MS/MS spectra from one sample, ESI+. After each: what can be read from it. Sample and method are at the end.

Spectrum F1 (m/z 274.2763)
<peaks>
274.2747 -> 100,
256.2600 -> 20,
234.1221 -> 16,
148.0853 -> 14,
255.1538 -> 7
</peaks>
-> Tentative composition C16H36NO2+. A better scan would help confirm this. RT = 8.9 min

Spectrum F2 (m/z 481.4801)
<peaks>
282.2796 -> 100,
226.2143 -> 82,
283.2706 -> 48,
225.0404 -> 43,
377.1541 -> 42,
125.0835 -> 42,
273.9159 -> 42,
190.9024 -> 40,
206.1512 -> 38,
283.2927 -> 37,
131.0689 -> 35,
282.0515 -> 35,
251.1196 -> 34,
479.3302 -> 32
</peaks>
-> Tentative composition C30H61N2O2+. A better scan would help confirm this. RT = 8.9 min

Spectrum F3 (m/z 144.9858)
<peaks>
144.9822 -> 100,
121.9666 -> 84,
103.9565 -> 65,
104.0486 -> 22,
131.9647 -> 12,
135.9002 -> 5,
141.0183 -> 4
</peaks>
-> Tentative composition C5H2N2NaS+. A better scan would help confirm this. Some main peaks are unassigned, so the spectrum may be mixed. RT = 9.0 min

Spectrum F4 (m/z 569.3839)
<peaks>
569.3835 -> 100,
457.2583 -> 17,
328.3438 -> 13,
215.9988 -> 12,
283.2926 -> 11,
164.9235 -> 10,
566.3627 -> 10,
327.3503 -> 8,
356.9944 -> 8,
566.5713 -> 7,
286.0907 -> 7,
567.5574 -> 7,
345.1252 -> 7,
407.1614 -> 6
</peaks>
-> Tentative composition C33H54NaO6+. This ion alone may not settle the call. RT = 9.3 min

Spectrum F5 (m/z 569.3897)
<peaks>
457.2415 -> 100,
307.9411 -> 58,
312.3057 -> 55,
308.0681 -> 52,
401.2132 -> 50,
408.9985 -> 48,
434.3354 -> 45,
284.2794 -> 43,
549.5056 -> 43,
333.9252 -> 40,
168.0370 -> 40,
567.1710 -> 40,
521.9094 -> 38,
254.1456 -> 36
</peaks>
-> Tentative composition C33H54NaO6+. This ion alone may not settle the call. RT = 9.3 min

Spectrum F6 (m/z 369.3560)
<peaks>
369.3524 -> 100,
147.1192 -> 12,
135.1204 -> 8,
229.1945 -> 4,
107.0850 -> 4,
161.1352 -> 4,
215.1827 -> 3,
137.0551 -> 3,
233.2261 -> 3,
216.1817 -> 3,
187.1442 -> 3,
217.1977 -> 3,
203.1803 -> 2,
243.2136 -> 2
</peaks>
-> Tentative composition C27H45+. RT = 9.4 min

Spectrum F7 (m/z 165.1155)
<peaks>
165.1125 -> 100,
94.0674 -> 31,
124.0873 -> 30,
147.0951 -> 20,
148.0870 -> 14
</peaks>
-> Tentative composition C8H13N4+. A better scan would help confirm this. RT = 9.5 min

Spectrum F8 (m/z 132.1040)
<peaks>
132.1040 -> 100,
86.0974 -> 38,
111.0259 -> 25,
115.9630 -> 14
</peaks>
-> Losses from the precursor: CH2O2 to 86.0974. Ion C6H14NO2+, likely [M+H]+ of C6H13NO2; structure open. RT = 9.5 min

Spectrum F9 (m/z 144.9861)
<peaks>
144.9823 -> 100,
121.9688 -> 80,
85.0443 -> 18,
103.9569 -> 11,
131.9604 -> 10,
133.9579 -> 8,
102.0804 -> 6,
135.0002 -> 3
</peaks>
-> Reads as inorganic or metal-containing ion. A better scan would help confirm this. Confidence 0.78. RT = 9.5 min

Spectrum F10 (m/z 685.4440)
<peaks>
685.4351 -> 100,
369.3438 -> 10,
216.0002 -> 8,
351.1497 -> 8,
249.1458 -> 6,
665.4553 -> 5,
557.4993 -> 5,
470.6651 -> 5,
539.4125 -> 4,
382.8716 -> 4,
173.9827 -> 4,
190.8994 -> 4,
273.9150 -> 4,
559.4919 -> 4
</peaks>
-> Tentative composition C42H63NaO4P+. This ion alone may not settle the call. RT = 9.5 min

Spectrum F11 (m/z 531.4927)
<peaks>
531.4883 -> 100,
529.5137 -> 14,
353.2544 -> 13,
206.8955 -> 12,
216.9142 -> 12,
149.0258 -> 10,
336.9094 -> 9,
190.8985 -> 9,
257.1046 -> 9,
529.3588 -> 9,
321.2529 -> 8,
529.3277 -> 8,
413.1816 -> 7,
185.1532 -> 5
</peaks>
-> Tentative composition C32H64N2NaO2+. This ion alone may not settle the call. RT = 9.6 min

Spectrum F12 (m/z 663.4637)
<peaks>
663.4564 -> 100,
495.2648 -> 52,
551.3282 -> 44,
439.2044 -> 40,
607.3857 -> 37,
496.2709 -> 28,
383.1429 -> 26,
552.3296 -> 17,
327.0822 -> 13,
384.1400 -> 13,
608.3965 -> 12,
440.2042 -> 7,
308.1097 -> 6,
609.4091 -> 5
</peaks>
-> [M+H]+ of C42H63O4P, probably Tris(2,4-di-tert-butylphenyl)phosphate, CC(C)(C)c1ccc(OP(=O)(Oc2ccc(C(C)(C)C)cc2C(C)(C)C)Oc2ccc(C(C)(C)C)cc2C(C)(C)C)c(C(C)(C)C)c1. Class: Organic phosphoric acids and derivatives. Confidence 0.82. RT = 9.6 min.
Structure candidates for C42H63O4P [M+H]+, most likely first: Tris(2,4-di-tert-butylphenyl)phosphate, CC(C)(C)c1ccc(OP(=O)(Oc2ccc(C(C)(C)C)cc2C(C)(C)C)Oc2ccc(C(C)(C)C)cc2C(C)(C)C)c(C(C)(C)C)c1 0.82; something else 0.18

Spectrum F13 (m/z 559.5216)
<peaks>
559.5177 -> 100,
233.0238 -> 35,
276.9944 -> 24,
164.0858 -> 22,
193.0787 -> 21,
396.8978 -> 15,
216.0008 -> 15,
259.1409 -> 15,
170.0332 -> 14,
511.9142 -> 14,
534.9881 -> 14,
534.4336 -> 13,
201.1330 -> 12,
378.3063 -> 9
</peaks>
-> Tentative composition C34H68N2NaO2+. This ion alone may not settle the call. RT = 9.7 min

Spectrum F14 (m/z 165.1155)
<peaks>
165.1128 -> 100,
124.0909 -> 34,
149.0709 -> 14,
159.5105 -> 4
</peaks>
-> Ion formula C8H13N4+; adduct and structure open. A better scan would help confirm this. RT = 9.8 min

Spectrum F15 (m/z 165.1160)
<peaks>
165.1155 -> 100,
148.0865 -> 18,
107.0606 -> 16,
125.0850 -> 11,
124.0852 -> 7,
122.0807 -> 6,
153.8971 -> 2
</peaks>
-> Ion C8H13N4+, likely [M+H]+ of C8H12N4; structure open. A better scan would help confirm this. Confidence 0.88. RT = 10.0 min.
Structure candidates for C8H12N4 [M+H]+, most likely first: N'-(4,6-dimethylpyrimidin-2-yl)ethanimidamide, CC(N)=Nc1nc(C)cc(C)n1 0.15; something else 0.85

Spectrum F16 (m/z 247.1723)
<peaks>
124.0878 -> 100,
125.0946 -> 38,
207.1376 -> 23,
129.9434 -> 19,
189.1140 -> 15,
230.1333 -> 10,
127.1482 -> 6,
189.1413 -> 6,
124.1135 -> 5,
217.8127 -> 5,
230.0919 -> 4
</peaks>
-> Main product ions: 207.1376 C13H19O2+, 127.1482 C9H19+. Tentative composition C16H23O2+. Confidence 0.88. RT = 10.0 min

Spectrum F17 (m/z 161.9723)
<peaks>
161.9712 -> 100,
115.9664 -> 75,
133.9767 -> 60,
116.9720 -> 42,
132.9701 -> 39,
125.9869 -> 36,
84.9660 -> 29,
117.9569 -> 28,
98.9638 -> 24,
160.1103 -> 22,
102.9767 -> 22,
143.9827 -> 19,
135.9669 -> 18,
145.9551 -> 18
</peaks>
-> Reads as inorganic or metal-containing ion. A better scan would help confirm this. Confidence 0.71. RT = 10.0 min

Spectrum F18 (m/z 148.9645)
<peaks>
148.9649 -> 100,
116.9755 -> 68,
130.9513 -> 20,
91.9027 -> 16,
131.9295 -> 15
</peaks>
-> Reads as inorganic or metal-containing ion. A better scan would help confirm this. Confidence 0.65. RT = 10.0 min

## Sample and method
Organism or sample type: Homo sapiens
Mass spectrometer: maXis
Study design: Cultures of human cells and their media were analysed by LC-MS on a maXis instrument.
Preparation in this study: Extraction followed a lab SOP for saliva extraction; LC-MS/MS on a maXis instrument.
Material: cell culture
Method: maXis
Study: Human cell cultures
